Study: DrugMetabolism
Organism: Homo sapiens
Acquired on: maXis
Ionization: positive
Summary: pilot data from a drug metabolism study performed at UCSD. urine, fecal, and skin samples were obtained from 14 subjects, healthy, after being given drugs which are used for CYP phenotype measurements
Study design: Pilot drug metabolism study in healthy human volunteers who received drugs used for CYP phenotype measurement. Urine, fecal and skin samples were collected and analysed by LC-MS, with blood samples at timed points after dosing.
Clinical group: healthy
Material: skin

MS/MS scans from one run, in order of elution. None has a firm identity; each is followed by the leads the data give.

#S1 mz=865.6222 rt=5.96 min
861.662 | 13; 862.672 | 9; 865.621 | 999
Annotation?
Ion formula probably C44H90NaO14+. Another ion of the same compound would help confirm this.

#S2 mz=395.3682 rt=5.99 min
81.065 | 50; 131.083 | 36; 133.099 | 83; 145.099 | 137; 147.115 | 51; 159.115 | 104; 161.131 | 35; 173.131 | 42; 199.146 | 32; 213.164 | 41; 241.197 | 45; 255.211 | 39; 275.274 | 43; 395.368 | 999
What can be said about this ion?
Ion formula C29H47+; adduct and structure open. This scan alone may not settle the call.

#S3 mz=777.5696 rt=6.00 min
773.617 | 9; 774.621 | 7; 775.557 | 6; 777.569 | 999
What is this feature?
Ion formula C40H82NaO12+; adduct and structure open. Another ion of the same compound would help confirm this.

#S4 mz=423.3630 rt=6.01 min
121.099 | 117; 135.114 | 61; 147.115 | 72 C11H15+; 193.158 | 89 C13H21O+; 201.164 | 65 C15H21+; 203.178 | 79 C15H23+; 205.158 | 64 C14H21O+; 205.194 | 104 C15H25+; 217.195 | 100 C16H25+; 219.174 | 238 C15H23O+; 327.268 | 642 C23H35O+ (C7H12 lost); 328.271 | 116; 339.268 | 185 C24H35O+ (C6H12 lost); 423.363 | 999 precursor
Annotation?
C30H47O+; most likely C30H46O as [M+H]+. No structure assigned.

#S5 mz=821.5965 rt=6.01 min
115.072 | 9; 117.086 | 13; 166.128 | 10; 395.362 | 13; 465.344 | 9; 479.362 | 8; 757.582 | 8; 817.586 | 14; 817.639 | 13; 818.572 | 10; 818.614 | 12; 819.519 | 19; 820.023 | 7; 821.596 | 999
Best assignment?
Ion formula probably C42H86NaO13+. Another ion of the same compound would help confirm this.

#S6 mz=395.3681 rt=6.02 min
81.065 | 51; 97.097 | 23; 133.098 | 75; 145.099 | 117 C11H13+; 147.114 | 49 C11H15+; 159.115 | 113 C12H15+; 161.132 | 24 C12H17+; 173.131 | 44 C13H17+; 199.146 | 28 C15H19+; 213.163 | 23 C16H21+; 241.195 | 34 C18H25+; 255.211 | 30 C19H27+; 275.273 | 31 C20H35+; 395.368 | 999 precursor
Best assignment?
Ion formula probably C29H47+. Class: Steroids and steroid derivatives.
Structure candidates, most likely first: Ikshusterol, CCC(CCC(C)C1CCC2C3C(O)C=C4CC(O)CCC4(C)C3CCC12C)C(C)C as [M+H-2H2O]+: 0.19; Stigmast-4-ene-3,6-diol, CCC(CCC(C)C1CCC2C3CC(O)C4=CC(O)CCC4(C)C3CCC12C)C(C)C as [M+H-2H2O]+: 0.04; CCC(CCC(C)C1CCC2C3C=CC4=CC=CCC4(C)C3CCC12C)C(C)C as [M+H]+: 0.04; none of these: 0.73

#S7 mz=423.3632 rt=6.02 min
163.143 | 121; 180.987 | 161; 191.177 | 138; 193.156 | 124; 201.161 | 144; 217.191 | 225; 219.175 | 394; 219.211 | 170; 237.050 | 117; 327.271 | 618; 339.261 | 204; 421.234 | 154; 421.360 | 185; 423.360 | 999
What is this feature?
Ion formula probably C30H47O+. This scan alone may not settle the call.

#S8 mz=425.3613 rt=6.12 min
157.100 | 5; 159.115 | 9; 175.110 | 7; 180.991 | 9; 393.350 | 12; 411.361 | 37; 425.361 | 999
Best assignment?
Ion formula C24H50NaO4+; adduct and structure open. Another ion of the same compound would help confirm this.

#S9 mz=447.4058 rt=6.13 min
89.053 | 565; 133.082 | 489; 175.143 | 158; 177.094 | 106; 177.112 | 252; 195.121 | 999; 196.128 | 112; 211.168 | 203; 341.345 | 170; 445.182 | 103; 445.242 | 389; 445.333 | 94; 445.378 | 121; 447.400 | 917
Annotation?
C26H55O5+; most likely C26H54O5 as [M+H]+. No structure assigned.

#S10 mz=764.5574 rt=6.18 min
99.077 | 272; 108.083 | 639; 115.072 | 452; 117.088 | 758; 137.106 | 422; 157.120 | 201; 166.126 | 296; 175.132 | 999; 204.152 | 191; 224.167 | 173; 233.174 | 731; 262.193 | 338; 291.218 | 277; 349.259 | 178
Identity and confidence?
Ion formula probably C42H79NNaO9+. Another ion of the same compound would help confirm this.

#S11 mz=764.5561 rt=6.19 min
99.076 | 410; 108.082 | 582; 115.072 | 313; 117.088 | 789; 137.105 | 595; 157.121 | 424 C9H17O2+; 166.125 | 277; 175.132 | 999 C9H19O3+; 204.152 | 518; 233.176 | 888 C12H25O4+; 234.179 | 191; 262.194 | 422; 291.215 | 460 C15H31O5+; 762.565 | 176
Annotation?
A weak lead: HexCer 36:2;O3, C42H79NO9, [M+Na]+. Another ion of the same compound would help confirm this.

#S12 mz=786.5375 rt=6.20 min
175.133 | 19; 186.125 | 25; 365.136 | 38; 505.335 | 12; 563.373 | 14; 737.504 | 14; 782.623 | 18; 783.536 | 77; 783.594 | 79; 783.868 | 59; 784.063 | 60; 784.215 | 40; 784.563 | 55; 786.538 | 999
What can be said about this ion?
Ion formula probably C46H77NO7P+. Another ion of the same compound would help confirm this.

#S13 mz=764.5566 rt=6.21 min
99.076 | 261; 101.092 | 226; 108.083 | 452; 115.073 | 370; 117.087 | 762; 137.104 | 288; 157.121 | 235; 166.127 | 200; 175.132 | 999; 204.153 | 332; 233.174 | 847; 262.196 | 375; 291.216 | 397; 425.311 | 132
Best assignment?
Ion formula probably C42H79NNaO9+. Another ion of the same compound would help confirm this. Some main peaks are unassigned, so the spectrum may be mixed.

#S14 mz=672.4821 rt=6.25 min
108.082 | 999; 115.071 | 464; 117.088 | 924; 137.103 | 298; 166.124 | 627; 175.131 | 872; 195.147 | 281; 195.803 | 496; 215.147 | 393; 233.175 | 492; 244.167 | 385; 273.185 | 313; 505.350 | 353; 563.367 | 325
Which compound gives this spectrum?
By mass alone: 166.124 C10H16NO+, 108.082 C7H10N+. No confident formula. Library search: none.

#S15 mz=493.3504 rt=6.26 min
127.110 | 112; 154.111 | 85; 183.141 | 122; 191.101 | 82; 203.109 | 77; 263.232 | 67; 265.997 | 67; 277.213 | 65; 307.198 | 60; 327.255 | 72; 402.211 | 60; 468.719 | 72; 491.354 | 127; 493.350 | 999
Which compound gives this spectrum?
Ion formula probably C27H50NaO6+. This scan alone may not settle the call.

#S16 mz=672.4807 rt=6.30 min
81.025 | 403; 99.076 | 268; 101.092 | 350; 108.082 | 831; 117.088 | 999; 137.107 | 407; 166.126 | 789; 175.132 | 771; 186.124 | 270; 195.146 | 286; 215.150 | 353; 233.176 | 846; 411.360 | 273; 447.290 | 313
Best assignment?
By mass alone: 137.107 C8H13N2+, 108.082 C7H10N+. No confident formula. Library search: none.

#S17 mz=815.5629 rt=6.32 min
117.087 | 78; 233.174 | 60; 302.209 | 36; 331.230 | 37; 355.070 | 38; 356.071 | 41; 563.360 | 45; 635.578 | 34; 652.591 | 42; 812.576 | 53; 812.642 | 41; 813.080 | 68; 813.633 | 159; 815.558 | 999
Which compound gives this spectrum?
Ion formula probably C46H81NaO8P+. Another ion of the same compound would help confirm this.

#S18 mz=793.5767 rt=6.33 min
99.076 | 376; 101.093 | 204; 108.082 | 310; 115.072 | 243; 117.087 | 776; 137.105 | 332; 175.130 | 999 C9H19O3+; 195.150 | 310; 204.153 | 246; 233.174 | 787 C12H25O4+; 262.198 | 329; 291.219 | 389; 320.236 | 212; 793.572 | 183 precursor
Which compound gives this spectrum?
Ion formula probably C44H83NaO8P+. Another ion of the same compound would help confirm this.

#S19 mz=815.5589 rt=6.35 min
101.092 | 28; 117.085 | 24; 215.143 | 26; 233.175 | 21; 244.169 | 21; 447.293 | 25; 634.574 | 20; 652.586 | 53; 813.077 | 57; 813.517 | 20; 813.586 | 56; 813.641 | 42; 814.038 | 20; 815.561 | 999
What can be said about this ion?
Ion formula probably C46H81NaO8P+. Another ion of the same compound would help confirm this.

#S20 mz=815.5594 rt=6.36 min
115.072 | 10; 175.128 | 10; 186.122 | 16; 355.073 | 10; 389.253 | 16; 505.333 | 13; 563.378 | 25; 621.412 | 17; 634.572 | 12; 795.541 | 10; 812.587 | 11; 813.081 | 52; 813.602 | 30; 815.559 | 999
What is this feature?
Ion formula probably C46H81NaO8P+. Another ion of the same compound would help confirm this.

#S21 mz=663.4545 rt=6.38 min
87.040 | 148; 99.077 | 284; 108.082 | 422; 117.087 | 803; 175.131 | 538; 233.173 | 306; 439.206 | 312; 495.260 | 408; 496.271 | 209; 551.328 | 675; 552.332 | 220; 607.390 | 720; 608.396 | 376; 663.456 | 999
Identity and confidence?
Ion formula C42H64O4P+; adduct and structure open. This scan alone may not settle the call.

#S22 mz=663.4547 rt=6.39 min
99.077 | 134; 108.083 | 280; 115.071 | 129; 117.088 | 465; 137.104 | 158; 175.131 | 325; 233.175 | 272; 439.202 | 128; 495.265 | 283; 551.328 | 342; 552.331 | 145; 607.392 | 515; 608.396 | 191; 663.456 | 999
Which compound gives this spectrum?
Ion formula C42H64O4P+; adduct and structure open. This scan alone may not settle the call.

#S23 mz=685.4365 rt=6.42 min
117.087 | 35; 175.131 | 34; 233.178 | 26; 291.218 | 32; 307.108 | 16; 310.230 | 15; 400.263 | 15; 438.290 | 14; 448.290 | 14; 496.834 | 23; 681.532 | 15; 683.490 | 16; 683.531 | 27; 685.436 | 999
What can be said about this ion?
Ion formula C42H63NaO4P+; adduct and structure open. Another ion of the same compound would help confirm this.

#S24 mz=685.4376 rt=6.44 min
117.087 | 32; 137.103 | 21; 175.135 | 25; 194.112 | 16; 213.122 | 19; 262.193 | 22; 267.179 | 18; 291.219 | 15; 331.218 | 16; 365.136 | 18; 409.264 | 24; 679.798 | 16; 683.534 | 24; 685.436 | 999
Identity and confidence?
Ion formula C42H63NaO4P+; adduct and structure open. Another ion of the same compound would help confirm this.

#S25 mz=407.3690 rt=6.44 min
123.115 | 98 C9H15+; 124.107 | 53; 147.119 | 100; 162.135 | 59; 185.140 | 50; 189.161 | 84 C14H21+; 191.176 | 93; 203.179 | 674 C15H23+; 217.195 | 135 C16H25+; 255.212 | 59 C19H27+; 269.230 | 70; 270.222 | 54; 405.349 | 54; 407.368 | 999 precursor
What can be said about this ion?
Ion formula probably C30H47+.

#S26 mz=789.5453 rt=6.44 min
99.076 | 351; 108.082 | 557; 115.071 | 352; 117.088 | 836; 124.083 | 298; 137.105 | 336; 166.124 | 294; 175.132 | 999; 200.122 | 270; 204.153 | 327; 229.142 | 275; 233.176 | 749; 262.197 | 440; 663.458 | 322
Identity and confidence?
Ion formula probably C46H78O8P+. Another ion of the same compound would help confirm this. Some main peaks are unassigned, so the spectrum may be mixed.

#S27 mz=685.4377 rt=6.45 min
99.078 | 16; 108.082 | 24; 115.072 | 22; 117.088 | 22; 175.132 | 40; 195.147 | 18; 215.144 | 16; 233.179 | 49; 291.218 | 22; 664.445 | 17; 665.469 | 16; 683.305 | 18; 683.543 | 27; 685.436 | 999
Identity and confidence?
Ion formula C42H63NaO4P+; adduct and structure open. Another ion of the same compound would help confirm this.

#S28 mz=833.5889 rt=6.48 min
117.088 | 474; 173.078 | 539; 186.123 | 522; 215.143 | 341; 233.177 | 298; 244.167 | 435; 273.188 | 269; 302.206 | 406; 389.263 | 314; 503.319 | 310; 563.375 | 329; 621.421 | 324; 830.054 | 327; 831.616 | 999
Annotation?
Ion formula probably C48H83NO8P+. The selected precursor is its M+1 isotope peak.

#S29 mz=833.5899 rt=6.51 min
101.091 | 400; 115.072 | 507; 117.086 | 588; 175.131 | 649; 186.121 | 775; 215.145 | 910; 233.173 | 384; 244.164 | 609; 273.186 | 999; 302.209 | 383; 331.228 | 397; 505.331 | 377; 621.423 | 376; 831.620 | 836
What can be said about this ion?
Ion formula probably C48H83NO8P+. The selected precursor is its M+1 isotope peak.
